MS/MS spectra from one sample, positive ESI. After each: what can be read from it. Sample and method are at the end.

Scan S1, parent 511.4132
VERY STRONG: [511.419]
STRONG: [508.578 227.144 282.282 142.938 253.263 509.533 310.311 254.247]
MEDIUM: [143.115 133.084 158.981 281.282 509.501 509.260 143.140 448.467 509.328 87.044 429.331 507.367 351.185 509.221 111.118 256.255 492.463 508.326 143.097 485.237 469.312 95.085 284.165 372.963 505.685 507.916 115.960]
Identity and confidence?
By mass alone: 95.085 C7H11+, 87.044 C4H7O2+. Formula: undetermined. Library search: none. Retention 585 s.

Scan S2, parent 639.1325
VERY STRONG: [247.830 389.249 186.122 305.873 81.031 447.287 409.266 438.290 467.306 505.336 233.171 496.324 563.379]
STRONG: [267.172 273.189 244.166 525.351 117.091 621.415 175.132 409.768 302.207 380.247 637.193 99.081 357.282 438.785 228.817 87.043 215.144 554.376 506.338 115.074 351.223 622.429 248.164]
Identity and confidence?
By mass alone: 117.091 C6H13O2+, 99.081 C6H11O+. Formula: undetermined. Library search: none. Retention 586 s.

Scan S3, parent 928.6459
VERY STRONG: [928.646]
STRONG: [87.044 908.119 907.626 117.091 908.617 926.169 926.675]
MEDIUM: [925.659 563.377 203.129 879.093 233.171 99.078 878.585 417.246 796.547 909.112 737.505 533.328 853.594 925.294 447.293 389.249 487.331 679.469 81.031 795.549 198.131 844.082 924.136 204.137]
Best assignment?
By mass alone: 117.091 C6H13O2+, 87.044 C4H7O2+. Formula: undetermined. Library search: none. Retention 580 s.

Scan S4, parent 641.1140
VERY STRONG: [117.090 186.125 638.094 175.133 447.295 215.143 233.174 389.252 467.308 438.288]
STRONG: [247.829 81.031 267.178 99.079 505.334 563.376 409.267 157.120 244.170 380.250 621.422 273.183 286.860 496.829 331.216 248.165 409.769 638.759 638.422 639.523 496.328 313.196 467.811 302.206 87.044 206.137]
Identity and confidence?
Ion formula probably C30H25O16+. A better scan would help confirm this. Some main peaks are unassigned, so the spectrum may be mixed. Retention 586 s.

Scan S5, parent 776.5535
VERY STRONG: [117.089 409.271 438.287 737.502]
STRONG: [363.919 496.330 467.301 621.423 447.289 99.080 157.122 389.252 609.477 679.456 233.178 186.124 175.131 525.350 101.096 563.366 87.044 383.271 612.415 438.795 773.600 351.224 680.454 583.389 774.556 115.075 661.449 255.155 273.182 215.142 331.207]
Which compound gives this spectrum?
By mass alone: 101.096 C6H13O+, 87.044 C4H7O2+. Formula: undetermined. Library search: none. Retention 589 s.

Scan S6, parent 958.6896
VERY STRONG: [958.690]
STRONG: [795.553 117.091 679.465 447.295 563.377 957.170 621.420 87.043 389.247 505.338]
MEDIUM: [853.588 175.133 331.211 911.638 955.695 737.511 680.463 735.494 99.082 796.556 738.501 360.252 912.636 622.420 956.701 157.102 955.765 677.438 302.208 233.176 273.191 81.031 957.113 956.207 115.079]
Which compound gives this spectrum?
By mass alone: 157.102 C12H13+, 117.091 C6H13O2+. Formula: undetermined. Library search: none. Retention 583 s.

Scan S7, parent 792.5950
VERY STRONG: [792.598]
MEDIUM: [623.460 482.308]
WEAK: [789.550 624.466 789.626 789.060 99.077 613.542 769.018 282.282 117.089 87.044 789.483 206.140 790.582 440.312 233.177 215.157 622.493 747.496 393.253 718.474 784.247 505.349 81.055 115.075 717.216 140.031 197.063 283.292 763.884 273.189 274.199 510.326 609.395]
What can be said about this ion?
Ion formula C44H83NNaO9+; adduct and structure open. This ion alone may not settle the call. Retention 579 s.

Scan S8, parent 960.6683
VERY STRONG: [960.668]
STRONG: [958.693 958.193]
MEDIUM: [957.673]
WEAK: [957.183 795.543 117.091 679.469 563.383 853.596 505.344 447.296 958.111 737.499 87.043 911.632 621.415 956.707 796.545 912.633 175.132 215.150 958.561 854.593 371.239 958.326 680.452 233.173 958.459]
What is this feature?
By mass alone: 117.091 C6H13O2+, 87.043 C4H7O2+. Formula: undetermined. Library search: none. Retention 582 s.

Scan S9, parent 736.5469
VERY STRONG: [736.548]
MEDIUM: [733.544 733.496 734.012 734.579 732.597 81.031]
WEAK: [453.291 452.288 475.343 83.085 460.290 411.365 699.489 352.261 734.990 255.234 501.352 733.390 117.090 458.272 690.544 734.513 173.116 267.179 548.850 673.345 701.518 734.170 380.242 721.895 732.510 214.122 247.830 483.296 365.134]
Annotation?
Precursor loses CH2O2 to 690.544. By mass alone: 83.085 C6H11+. Formula: undetermined. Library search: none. Retention 587 s.

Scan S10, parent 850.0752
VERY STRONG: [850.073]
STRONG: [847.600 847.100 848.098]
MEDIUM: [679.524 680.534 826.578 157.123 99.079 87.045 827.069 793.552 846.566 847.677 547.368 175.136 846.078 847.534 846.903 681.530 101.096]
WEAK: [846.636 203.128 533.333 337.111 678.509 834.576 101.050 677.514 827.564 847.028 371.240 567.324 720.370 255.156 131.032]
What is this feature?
By mass alone: 157.123 C9H17O2+, 101.096 C6H13O+, 87.045 C4H7O2+. Formula: undetermined. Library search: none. Retention 587 s.

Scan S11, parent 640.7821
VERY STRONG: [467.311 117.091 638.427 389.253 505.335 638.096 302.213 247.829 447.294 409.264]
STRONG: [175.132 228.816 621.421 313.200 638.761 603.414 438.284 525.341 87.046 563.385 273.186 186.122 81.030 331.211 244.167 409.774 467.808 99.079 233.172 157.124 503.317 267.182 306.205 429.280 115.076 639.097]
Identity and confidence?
By mass alone: 117.091 C6H13O2+, 115.076 C6H11O2+. Formula: undetermined. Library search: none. Retention 585 s.

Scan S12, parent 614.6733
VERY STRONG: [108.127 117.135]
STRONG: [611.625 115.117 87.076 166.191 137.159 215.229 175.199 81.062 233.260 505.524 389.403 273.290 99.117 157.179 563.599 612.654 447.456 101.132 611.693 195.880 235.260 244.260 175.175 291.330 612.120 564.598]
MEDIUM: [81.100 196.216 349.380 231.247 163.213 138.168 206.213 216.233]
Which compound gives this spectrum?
By mass alone: 101.132 C7H17+, 99.117 C7H15+. Formula: undetermined. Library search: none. Retention 575 s.

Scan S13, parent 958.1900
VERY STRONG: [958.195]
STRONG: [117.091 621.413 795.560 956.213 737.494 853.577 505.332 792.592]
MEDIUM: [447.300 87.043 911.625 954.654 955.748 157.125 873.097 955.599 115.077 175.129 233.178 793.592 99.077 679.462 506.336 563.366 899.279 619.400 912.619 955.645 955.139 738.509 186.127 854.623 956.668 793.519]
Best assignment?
By mass alone: 117.091 C6H13O2+, 87.043 C4H7O2+. Formula: undetermined. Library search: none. Retention 581 s.

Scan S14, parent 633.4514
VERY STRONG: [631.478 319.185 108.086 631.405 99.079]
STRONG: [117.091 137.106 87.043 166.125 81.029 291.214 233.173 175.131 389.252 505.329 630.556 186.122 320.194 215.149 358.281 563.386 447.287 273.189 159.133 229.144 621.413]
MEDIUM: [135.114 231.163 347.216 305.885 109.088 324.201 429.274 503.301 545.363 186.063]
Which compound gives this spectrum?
By mass alone: 137.106 C8H13N2+, 87.043 C4H7O2+. Formula: undetermined. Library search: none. Retention 588 s.

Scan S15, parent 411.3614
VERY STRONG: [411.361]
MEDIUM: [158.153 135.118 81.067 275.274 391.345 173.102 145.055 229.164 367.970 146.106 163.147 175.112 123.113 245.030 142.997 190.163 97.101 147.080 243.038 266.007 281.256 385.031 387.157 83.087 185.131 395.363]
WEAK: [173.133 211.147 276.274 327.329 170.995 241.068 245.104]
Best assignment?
Ion formula C29H47O+; adduct and structure open. A better scan would help confirm this. Retention 579 s.

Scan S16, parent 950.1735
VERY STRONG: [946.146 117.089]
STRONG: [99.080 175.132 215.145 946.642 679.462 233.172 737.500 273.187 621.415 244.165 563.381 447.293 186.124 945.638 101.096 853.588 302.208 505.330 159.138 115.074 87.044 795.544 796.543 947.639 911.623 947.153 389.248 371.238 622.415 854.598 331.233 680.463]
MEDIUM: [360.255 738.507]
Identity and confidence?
By mass alone: 159.138 C9H19O2+, 87.044 C4H7O2+. Formula: undetermined. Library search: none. Retention 586 s.

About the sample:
Organism or sample type: Homo sapiens
Acquired on: maXis
Material: feces
Data set: Danone fermentation study
Accession: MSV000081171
